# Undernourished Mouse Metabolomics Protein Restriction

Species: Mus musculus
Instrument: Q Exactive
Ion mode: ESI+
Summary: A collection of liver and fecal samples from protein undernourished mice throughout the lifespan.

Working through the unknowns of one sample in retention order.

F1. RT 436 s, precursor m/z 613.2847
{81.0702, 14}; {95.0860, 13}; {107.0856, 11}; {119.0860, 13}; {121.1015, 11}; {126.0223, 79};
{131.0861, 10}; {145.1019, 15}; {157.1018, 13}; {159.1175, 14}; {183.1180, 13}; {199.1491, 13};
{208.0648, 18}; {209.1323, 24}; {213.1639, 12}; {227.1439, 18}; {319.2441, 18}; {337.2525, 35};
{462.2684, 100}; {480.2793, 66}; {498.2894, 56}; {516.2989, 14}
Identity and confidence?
[M+NH4]+ of C26H45NO10S2; a weak lead is 3-Sulfocholyltaurine, CC(CCC(=O)NCCS(=O)(=O)O)C1CCC2C3C(O)CC4CC(OS(=O)(=O)O)CCC4(C)C3CC(O)C12C or something close to it.
Structure candidates for C26H45NO10S2 [M+NH4]+, most likely first: 3-Sulfocholyltaurine, CC(CCC(=O)NCCS(=O)(=O)O)C1CCC2C3C(O)CC4CC(OS(=O)(=O)O)CCC4(C)C3CC(O)C12C 0.26; CC(CCC(=O)NCCS(=O)(=O)O)C1CCC2C3C(OS(=O)(=O)O)CC4CC(O)CCC4(C)C3CC(O)C12C 0.16; other 0.58

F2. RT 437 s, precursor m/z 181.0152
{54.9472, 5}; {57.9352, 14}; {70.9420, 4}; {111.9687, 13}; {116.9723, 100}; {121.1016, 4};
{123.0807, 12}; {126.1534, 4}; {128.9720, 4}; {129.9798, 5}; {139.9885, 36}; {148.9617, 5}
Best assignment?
Reads as inorganic or metal-containing ion.

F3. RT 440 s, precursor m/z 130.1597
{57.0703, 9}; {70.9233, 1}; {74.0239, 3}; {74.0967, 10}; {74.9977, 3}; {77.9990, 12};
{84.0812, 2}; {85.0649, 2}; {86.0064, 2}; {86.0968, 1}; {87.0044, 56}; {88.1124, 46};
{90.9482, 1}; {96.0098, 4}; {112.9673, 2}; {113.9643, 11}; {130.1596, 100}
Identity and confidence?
Ion formula C8H20N+; adduct and structure open.

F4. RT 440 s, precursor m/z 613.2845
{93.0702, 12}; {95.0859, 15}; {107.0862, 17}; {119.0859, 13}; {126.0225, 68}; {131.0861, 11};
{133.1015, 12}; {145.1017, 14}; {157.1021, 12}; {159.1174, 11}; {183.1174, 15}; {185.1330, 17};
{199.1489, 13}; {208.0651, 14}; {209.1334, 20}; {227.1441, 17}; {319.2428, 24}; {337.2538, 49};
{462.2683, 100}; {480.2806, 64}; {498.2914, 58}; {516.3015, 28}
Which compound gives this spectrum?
[M+NH4]+ of C26H45NO10S2; a weak lead is 3-Sulfocholyltaurine, CC(CCC(=O)NCCS(=O)(=O)O)C1CCC2C3C(O)CC4CC(OS(=O)(=O)O)CCC4(C)C3CC(O)C12C or something close to it. Likely class: Steroids and steroid derivatives.
Structure candidates for C26H45NO10S2 [M+NH4]+, most likely first: 3-Sulfocholyltaurine, CC(CCC(=O)NCCS(=O)(=O)O)C1CCC2C3C(O)CC4CC(OS(=O)(=O)O)CCC4(C)C3CC(O)C12C 0.26; CC(CCC(=O)NCCS(=O)(=O)O)C1CCC2C3C(OS(=O)(=O)O)CC4CC(O)CCC4(C)C3CC(O)C12C 0.16; other 0.58

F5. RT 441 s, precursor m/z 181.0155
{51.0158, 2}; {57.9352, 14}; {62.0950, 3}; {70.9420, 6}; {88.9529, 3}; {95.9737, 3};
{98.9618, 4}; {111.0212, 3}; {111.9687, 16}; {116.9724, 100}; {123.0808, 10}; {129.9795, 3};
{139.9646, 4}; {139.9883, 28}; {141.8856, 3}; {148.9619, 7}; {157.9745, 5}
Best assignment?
Reads as inorganic or metal-containing ion.

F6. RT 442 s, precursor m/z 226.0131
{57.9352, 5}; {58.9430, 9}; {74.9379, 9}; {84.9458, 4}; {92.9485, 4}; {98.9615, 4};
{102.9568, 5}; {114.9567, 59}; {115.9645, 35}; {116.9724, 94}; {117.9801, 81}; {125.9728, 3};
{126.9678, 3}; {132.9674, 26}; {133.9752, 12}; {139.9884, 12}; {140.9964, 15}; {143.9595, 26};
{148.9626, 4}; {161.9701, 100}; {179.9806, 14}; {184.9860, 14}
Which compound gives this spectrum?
Reads as inorganic or metal-containing ion.

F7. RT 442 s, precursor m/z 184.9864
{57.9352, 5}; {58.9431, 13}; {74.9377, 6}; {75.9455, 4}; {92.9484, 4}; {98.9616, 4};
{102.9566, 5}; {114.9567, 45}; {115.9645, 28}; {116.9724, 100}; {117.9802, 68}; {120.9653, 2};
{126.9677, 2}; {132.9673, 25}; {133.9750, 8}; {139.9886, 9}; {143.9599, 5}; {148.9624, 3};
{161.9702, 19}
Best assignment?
Reads as inorganic or metal-containing ion.

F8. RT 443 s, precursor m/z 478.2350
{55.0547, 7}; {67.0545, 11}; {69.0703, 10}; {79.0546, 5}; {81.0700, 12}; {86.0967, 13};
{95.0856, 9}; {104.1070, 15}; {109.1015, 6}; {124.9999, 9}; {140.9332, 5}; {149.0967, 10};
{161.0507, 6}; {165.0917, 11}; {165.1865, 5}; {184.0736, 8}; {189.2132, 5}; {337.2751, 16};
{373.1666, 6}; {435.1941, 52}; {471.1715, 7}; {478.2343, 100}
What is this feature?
Low-mass fragments fit 104.1070 C5H14NO+, 86.0967 C5H12N+, 81.0700 C6H9+, 69.0703 C5H9+, 67.0545 C5H7+. Possible markers: 104.1070 (choline).
